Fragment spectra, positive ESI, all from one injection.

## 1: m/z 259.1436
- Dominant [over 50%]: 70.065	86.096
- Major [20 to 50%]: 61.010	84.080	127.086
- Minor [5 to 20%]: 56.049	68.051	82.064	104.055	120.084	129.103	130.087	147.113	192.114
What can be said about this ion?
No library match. No confident formula. Fragments with one fitting formula: 130.087 C6H12NO2+, 129.103 C6H13N2O+, 86.096 C5H12N+, 84.080 C5H10N+, 82.064 C5H8N+, 70.065 C4H8N+. Often a marker: 86.096 (leucine or isoleucine immonium), 84.080 (lysine or pipecolate immonium), 70.065 (proline immonium); isomers are possible. Retention 3.6 min.

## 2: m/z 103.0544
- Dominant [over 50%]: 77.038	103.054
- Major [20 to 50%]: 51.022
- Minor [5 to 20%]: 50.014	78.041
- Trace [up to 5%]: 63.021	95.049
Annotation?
Ion formula C8H7+; adduct and structure open. A better scan would help confirm this. (p = 0.98). Retention 3.7 min.
Assigned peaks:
- 103.054 C8H7+ precursor
- 77.038 C6H5+ loss of C2H2
- 51.022 C4H3+ loss of C4H4
- 50.014 C4H2+•

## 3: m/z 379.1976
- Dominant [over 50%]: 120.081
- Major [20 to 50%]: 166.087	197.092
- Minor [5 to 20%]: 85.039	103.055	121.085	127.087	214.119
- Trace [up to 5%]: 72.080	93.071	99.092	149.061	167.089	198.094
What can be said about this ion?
Tentatively Asn-Val-Phe, CC(C)C(NC(=O)C(N)CC(N)=O)C(=O)NC(Cc1ccccc1)C(=O)O or a related isomer (C18H26N4O5, [M+H]+). (p = 0.51). Retention 3.7 min.
Assigned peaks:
- 214.119 C9H16N3O3+
- 197.092 C9H13N2O3+
- 166.087 C9H12NO2+
- 127.087 C6H11N2O+
- 120.081 C8H10N+
- 103.055 C8H7+
- 99.092 C5H11N2+
- 85.039 C3H5N2O+
Ranked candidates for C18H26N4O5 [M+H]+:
- Asn-Val-Phe, CC(C)C(NC(=O)C(N)CC(N)=O)C(=O)NC(Cc1ccccc1)C(=O)O (32%)
- something else (68%)

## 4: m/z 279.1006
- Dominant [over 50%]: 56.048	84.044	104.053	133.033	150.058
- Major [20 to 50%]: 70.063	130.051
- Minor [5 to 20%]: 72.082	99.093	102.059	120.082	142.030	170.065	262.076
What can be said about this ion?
[M+H]+ of C10H18N2O5S; probably gamma-Glutamylmethionine, CSCCC(NC(=O)CCC(N)C(=O)O)C(=O)O or a near isomer. A better scan would help confirm this. (p = 0.76). Retention 3.7 min.
Assigned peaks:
- 262.076 C10H16NO5S+ loss of NH3
- 150.058 C5H12NO2S+
- 133.033 C5H9O2S+
- 120.082 C8H10N+
- 104.053 C4H10NS+
- 99.093 C5H11N2+
- 84.044 C4H6NO+
- 72.082 C4H10N+
Ranked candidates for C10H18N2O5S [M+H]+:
- gamma-Glutamylmethionine, CSCCC(NC(=O)CCC(N)C(=O)O)C(=O)O (47%)
- Met-Glu, CSCCC(N)C(=O)NC(CCC(=O)O)C(=O)O (3%)
- something else (50%)

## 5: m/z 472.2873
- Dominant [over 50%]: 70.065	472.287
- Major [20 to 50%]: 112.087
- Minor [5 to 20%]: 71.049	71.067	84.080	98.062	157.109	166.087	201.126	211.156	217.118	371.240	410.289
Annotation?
Ion C20H38N7O6+, likely [M+H]+ of C20H37N7O6; structure open. A better scan would help confirm this. (p = 0.88). Retention 3.7 min.
Assigned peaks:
- 472.287 C20H38N7O6+ precursor
- 410.289 C19H36N7O3+ loss of CH2O3
- 371.240 C16H31N6O4+
- 217.118 C9H17N2O4+
- 201.126 C12H15N3+•
- 166.087 C9H12NO2+
- 157.109 C6H13N4O+
- 112.087 C5H10N3+
- 84.080 C5H10N+
- 71.049 C4H7O+
- 70.065 C4H8N+
Ranked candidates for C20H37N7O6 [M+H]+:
- CC(C)C(NC(=O)C(N)CCCNC(=N)N)C(=O)N1CCCC1C(=O)NC(C(=O)O)C(C)O (in silico) (12%)
- something else (88%)

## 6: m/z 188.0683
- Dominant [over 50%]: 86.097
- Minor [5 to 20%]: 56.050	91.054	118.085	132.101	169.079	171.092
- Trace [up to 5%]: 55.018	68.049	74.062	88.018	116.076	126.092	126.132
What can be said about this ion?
Tentative composition C9H11NNaO2+. A better scan would help confirm this. Much of the strong signal is not assigned to this ion. Retention 3.7 min.

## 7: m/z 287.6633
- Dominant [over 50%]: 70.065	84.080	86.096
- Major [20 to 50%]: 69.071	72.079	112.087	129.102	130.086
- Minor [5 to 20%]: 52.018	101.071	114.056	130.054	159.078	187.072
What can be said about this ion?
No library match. No confident formula. Fragments with one fitting formula: 86.096 C5H12N+, 84.080 C5H10N+, 70.065 C4H8N+, 52.018 C3H2N+. Often a marker: 86.096 (leucine or isoleucine immonium), 84.080 (lysine or pipecolate immonium), 70.065 (proline immonium); isomers are possible. Retention 3.7 min.

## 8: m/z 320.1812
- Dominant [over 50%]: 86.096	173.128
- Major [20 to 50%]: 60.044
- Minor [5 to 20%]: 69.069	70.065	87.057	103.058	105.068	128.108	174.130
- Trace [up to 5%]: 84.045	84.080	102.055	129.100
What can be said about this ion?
Ion C13H26N3O6+, likely [M+H]+ of C13H25N3O6; structure open. Likely class: Polypeptides. (p = 0.94). Retention 3.9 min.
Assigned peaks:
- 173.128 C8H17N2O2+
- 128.108 C7H14NO+
- 102.055 C4H8NO2+
- 86.096 C5H12N+
- 84.045 C4H6NO+
- 70.065 C4H8N+
- 69.069 C5H9+
- 60.044 C2H6NO+
Ranked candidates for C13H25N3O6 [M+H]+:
- Ser-Ile-Thr, CCC(C)C(NC(=O)C(N)CO)C(=O)NC(C(=O)O)C(C)O (30%)
- Ser-Leu-Thr, CC(C)CC(NC(=O)C(N)CO)C(=O)NC(C(=O)O)C(C)O (7%)
- something else (63%)

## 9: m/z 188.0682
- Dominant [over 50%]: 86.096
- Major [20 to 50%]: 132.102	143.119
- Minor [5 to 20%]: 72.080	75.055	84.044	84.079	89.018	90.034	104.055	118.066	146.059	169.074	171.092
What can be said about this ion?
Tentative composition C9H11NNaO2+. A better scan would help confirm this. Much of the strong signal is not assigned to this ion. Retention 3.7 min.

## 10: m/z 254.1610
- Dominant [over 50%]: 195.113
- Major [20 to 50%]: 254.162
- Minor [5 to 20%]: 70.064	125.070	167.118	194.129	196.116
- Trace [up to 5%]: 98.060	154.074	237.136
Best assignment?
Tentatively Verpacamide A, NC(N)=NCCCC1NC(=O)C2CCCN2C1=O or a related isomer (C11H19N5O2, [M+H]+). (p = 0.59). Retention 3.8 min.
Assigned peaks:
- 254.162 C11H20N5O2+ precursor
- 195.113 C10H15N2O2+ loss of CH5N3
- 194.129 C10H16N3O+ loss of CH4N2O
- 167.118 C9H15N2O+ loss of C2H5N3O
- 125.070 C6H9N2O+
- 98.060 C5H8NO+
- 70.064 C4H8N+
Ranked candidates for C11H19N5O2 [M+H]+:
- Verpacamide A, NC(N)=NCCCC1NC(=O)C2CCCN2C1=O (59%)
- something else (41%)

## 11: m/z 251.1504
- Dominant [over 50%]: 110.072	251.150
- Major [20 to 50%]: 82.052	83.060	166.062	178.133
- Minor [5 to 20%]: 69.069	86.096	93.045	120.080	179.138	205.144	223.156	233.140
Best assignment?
Ion C12H19N4O2+, likely [M+H]+ of C12H18N4O2; structure open. Likely class: Carboxylic acids and derivatives. (p = 0.84). Retention 3.9 min.
Assigned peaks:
- 251.150 C12H19N4O2+ precursor
- 233.140 C12H17N4O+ loss of H2O
- 223.156 C11H19N4O+ loss of CO
- 205.144 C11H17N4+ loss of CH2O2
- 166.062 C7H8N3O2+ loss of C5H11N
- 120.080 C8H10N+
- 110.072 C5H8N3+
- 93.045 C5H5N2+
- 86.096 C5H12N+
- 83.060 C4H7N2+
Ranked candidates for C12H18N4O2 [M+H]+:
- Cyclo(histidyl-leucyl), CC(C)CC1NC(=O)C(Cc2cnc[nH]2)NC1=O (33%)
- 3-(1H-imidazol-5-ylmethyl)-6-methyl-1,4-diazonane-2,5-dione, CC1CCCNC(=O)C(Cc2cnc[nH]2)NC1=O (3%)
- something else (64%)

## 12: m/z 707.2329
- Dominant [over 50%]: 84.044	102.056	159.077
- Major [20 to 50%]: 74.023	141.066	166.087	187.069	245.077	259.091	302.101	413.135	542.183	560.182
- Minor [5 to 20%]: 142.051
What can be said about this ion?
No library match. No confident formula. Fragments with one fitting formula: 142.051 C6H8NO3+, 141.066 C6H9N2O2+, 102.056 C4H8NO2+, 84.044 C4H6NO+. Often a marker: 84.044 (glutamate or glutamine fragment); isomers are possible. Retention 3.7 min.

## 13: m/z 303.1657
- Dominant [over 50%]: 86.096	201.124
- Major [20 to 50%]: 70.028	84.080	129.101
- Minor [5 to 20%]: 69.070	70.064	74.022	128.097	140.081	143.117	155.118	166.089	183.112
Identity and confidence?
Tentative composition C12H23N4O5+. This spectrum alone may not be enough to confirm it. (p = 0.65). Retention 3.7 min.
Assigned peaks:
- 201.124 C9H17N2O3+
- 183.112 C9H15N2O2+
- 155.118 C8H15N2O+
- 143.117 C7H15N2O+
- 86.096 C5H12N+
- 70.028 C3H4NO+
- 69.070 C5H9+
Ranked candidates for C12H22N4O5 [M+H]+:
- Gly-Val-Gln, CC(C)C(NC(=O)CN)C(=O)NC(CCC(N)=O)C(=O)O (21%)
- Val-Gly-Gln, CC(C)C(N)C(=O)NCC(=O)NC(CCC(N)=O)C(=O)O (3%)
- something else (76%)

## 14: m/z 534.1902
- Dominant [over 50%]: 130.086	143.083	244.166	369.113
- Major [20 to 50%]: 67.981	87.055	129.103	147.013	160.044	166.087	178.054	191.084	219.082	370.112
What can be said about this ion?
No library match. No confident formula. Fragments with one fitting formula: 130.086 C6H12NO2+, 129.103 C6H13N2O+, 87.055 C3H7N2O+. Retention 3.7 min.

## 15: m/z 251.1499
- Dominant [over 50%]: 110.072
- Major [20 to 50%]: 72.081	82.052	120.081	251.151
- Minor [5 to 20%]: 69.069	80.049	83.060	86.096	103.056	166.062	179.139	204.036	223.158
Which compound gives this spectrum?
Ion C12H19N4O2+, likely [M+H]+ of C12H18N4O2; structure open. (p = 0.81). Retention 3.6 min.
Assigned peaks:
- 251.151 C12H19N4O2+ precursor
- 166.062 C7H8N3O2+ loss of C5H11N
- 120.081 C8H10N+
- 110.072 C5H8N3+
- 86.096 C5H12N+
- 83.060 C4H7N2+
- 80.049 C5H6N+
- 72.081 C4H10N+
- 69.069 C5H9+
Ranked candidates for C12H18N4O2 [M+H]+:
- Cyclo(histidyl-leucyl), CC(C)CC1NC(=O)C(Cc2cnc[nH]2)NC1=O (38%)
- CCC(C)C1NC(=O)C(Cc2cnc[nH]2)NC1=O (in silico) (4%)
- something else (58%)

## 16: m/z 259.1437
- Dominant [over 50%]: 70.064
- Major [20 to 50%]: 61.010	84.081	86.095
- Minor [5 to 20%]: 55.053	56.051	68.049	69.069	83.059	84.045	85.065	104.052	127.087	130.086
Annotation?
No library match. No confident formula. Fragments with one fitting formula: 130.086 C6H12NO2+, 127.087 C6H11N2O+, 85.065 C5H9O+, 84.081 C5H10N+, 84.045 C4H6NO+, 70.064 C4H8N+, 68.049 C4H6N+, 55.053 C4H7+. Often a marker: 84.081 (lysine or pipecolate immonium), 70.064 (proline immonium); isomers are possible. Retention 3.7 min.

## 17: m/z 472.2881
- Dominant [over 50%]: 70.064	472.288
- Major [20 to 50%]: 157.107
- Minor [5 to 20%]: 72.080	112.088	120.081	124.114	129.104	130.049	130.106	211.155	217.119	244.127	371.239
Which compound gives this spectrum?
Ion C20H38N7O6+, likely [M+H]+ of C20H37N7O6; structure open. A better scan would help confirm this. (p = 0.89). Retention 3.7 min.
Assigned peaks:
- 472.288 C20H38N7O6+ precursor
- 371.239 C16H31N6O4+
- 244.127 C8H16N6O3+•
- 211.155 C10H19N4O+
- 120.081 C8H10N+
- 112.088 C5H10N3+
- 72.080 C4H10N+
- 70.064 C4H8N+
Ranked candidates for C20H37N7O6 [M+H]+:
- CC(C)C(NC(=O)C(N)CCCNC(=N)N)C(=O)N1CCCC1C(=O)NC(C(=O)O)C(C)O (in silico) (12%)
- something else (88%)

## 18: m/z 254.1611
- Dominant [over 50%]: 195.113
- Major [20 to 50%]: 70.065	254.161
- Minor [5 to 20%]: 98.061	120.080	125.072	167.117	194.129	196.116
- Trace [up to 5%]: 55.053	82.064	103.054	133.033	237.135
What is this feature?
Tentatively Verpacamide A, NC(N)=NCCCC1NC(=O)C2CCCN2C1=O or a related isomer (C11H19N5O2, [M+H]+). (p = 0.50). Retention 3.8 min.
Assigned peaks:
- 254.161 C11H20N5O2+ precursor
- 195.113 C10H15N2O2+ loss of CH5N3
- 194.129 C10H16N3O+ loss of CH4N2O
- 120.080 C8H10N+
- 98.061 C5H8NO+
- 70.065 C4H8N+
Ranked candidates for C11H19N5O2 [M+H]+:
- Verpacamide A, NC(N)=NCCCC1NC(=O)C2CCCN2C1=O (50%)
- something else (50%)

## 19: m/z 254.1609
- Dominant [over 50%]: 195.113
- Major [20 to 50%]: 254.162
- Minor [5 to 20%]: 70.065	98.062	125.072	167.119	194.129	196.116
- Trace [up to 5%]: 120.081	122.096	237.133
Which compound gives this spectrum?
Tentatively Verpacamide A, NC(N)=NCCCC1NC(=O)C2CCCN2C1=O or a related isomer (C11H19N5O2, [M+H]+). Likely class: Carboxylic acids and derivatives. (p = 0.59). Retention 3.8 min.
Assigned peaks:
- 254.162 C11H20N5O2+ precursor
- 195.113 C10H15N2O2+ loss of CH5N3
- 194.129 C10H16N3O+ loss of CH4N2O
- 167.119 C9H15N2O+ loss of C2H5N3O
- 125.072 C6H9N2O+
- 70.065 C4H8N+
Ranked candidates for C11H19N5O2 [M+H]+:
- Verpacamide A, NC(N)=NCCCC1NC(=O)C2CCCN2C1=O (59%)
- something else (41%)

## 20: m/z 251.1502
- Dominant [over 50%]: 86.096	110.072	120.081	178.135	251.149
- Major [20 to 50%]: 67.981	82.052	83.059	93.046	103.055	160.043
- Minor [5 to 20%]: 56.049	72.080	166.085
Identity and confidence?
Ion C12H19N4O2+, likely [M+H]+ of C12H18N4O2; structure open. (p = 0.81). Retention 3.7 min.
Assigned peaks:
- 251.149 C12H19N4O2+ precursor
- 178.135 C10H16N3+ loss of C2H3NO2
- 120.081 C8H10N+
- 110.072 C5H8N3+
- 103.055 C8H7+
- 86.096 C5H12N+
- 56.049 C3H6N+
Ranked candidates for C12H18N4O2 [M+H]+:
- Cyclo(histidyl-leucyl), CC(C)CC1NC(=O)C(Cc2cnc[nH]2)NC1=O (30%)
- CCC(C)C1NC(=O)C(Cc2cnc[nH]2)NC1=O (in silico) (7%)
- something else (63%)

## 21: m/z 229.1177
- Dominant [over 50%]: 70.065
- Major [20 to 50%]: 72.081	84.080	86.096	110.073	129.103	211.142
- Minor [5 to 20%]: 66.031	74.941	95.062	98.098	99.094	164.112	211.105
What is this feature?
Ion formula C10H17N2O4+; adduct and structure open. Retention 3.8 min.

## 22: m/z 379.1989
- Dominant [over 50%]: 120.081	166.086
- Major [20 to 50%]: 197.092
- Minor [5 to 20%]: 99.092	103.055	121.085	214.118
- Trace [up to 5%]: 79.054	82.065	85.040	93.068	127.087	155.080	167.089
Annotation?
Tentatively Asn-Val-Phe, CC(C)C(NC(=O)C(N)CC(N)=O)C(=O)NC(Cc1ccccc1)C(=O)O or a related isomer (C18H26N4O5, [M+H]+). (p = 0.51). Retention 3.7 min.
Assigned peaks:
- 214.118 C9H16N3O3+
- 197.092 C9H13N2O3+
- 166.086 C9H12NO2+
- 127.087 C6H11N2O+
- 120.081 C8H10N+
- 103.055 C8H7+
- 99.092 C5H11N2+
Ranked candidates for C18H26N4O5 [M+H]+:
- Asn-Val-Phe, CC(C)C(NC(=O)C(N)CC(N)=O)C(=O)NC(Cc1ccccc1)C(=O)O (32%)
- something else (68%)

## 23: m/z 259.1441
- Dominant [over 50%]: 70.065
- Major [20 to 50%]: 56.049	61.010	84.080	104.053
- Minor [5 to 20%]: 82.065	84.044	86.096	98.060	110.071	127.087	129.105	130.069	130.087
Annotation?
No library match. Candidate ion formulas, none certain: C15H19N2O2+ (63% of fragment height). If right, neutral C15H18N2O2, [M+H]+. Assuming C15H19N2O2+: fragments: 130.087 C6H12NO2+, 127.087 C6H11N2O+, 98.060 C5H8NO+, 86.096 C5H12N+, 84.080 C5H10N+, 84.044 C4H6NO+, 82.065 C5H8N+, 70.065 C4H8N+, 56.049 C3H6N+. Retention 3.6 min.

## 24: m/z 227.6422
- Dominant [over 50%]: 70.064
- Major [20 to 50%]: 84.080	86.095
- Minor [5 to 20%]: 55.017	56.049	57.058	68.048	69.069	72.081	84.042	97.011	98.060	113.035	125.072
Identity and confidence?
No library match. No confident formula. Retention 3.8 min.

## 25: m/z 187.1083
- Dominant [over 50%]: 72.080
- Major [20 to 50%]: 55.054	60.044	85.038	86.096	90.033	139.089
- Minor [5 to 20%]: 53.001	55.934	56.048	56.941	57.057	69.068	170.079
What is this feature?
Tentative composition C8H15N2O3+. (p = 0.60). Retention 3.8 min.
Assigned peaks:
- 90.033 C6H4N+ loss of C2H11NO3
- 86.096 C5H12N+
- 72.080 C4H10N+
- 60.044 C2H6NO+
- 55.054 C4H7+
- 53.001 C3HO+

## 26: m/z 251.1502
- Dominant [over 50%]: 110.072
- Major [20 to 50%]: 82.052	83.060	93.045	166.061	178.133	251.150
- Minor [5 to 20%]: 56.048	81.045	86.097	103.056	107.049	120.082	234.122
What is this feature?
Ion C12H19N4O2+, likely [M+H]+ of C12H18N4O2; structure open. (p = 0.76). Retention 3.9 min.
Assigned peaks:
- 251.150 C12H19N4O2+ precursor
- 178.133 C10H16N3+ loss of C2H3NO2
- 166.061 C7H8N3O2+ loss of C5H11N
- 110.072 C5H8N3+
- 107.049 C7H7O+
- 93.045 C5H5N2+
- 86.097 C5H12N+
- 83.060 C4H7N2+
- 81.045 C4H5N2+
Ranked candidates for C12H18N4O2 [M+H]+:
- Cyclo(histidyl-leucyl), CC(C)CC1NC(=O)C(Cc2cnc[nH]2)NC1=O (22%)
- something else (78%)

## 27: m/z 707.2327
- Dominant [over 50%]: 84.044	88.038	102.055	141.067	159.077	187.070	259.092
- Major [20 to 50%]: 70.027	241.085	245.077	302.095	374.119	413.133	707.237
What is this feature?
Tentative composition C33H36ClN8O8+. (p = 0.55). Retention 3.7 min.
Assigned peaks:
- 707.237 C33H36ClN8O8+ precursor
- 302.095 C17H17ClNO2+
- 159.077 C6H11N2O3+
- 141.067 C6H9N2O2+
- 102.055 C4H8NO2+
- 84.044 C4H6NO+

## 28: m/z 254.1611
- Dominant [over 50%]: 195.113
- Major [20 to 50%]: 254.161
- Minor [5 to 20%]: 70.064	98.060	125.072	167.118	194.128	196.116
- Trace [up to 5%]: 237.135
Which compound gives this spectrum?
Tentatively Verpacamide A, NC(N)=NCCCC1NC(=O)C2CCCN2C1=O or a related isomer (C11H19N5O2, [M+H]+). (p = 0.60). Retention 3.8 min.
Assigned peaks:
- 254.161 C11H20N5O2+ precursor
- 195.113 C10H15N2O2+ loss of CH5N3
- 194.128 C10H16N3O+ loss of CH4N2O
- 167.118 C9H15N2O+ loss of C2H5N3O
- 125.072 C6H9N2O+
- 98.060 C5H8NO+
- 70.064 C4H8N+
Ranked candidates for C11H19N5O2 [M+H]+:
- Verpacamide A, NC(N)=NCCCC1NC(=O)C2CCCN2C1=O (60%)
- something else (40%)

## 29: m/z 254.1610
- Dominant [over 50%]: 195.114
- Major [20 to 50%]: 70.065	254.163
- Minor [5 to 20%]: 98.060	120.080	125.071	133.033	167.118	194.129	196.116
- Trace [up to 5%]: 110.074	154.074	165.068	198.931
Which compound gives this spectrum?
Tentatively Verpacamide A, NC(N)=NCCCC1NC(=O)C2CCCN2C1=O or a related isomer (C11H19N5O2, [M+H]+). Likely class: Carboxylic acids and derivatives. (p = 0.64). Retention 3.8 min.
Assigned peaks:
- 254.163 C11H20N5O2+ precursor
- 195.114 C10H15N2O2+ loss of CH5N3
- 194.129 C10H16N3O+ loss of CH4N2O
- 167.118 C9H15N2O+ loss of C2H5N3O
- 125.071 C6H9N2O+
- 120.080 C8H10N+
- 98.060 C5H8NO+
- 70.065 C4H8N+
Ranked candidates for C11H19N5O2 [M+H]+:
- Verpacamide A, NC(N)=NCCCC1NC(=O)C2CCCN2C1=O (64%)
- something else (36%)

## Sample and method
Source: Pseudomonas aeruginosa
Mass spectrometer: timsTOF Pro
Sample metadata: strain: isolate CH2860; medium: LB medium; time: grown to OD600 about 2; method: reversed-phase C18 LC-MS, ESI positive, timsTOF Pro; material: bacterial cell pellet; extract: methanol
Project: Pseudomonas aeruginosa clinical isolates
Keywords: Pseudomonas aeruginosa
MassIVE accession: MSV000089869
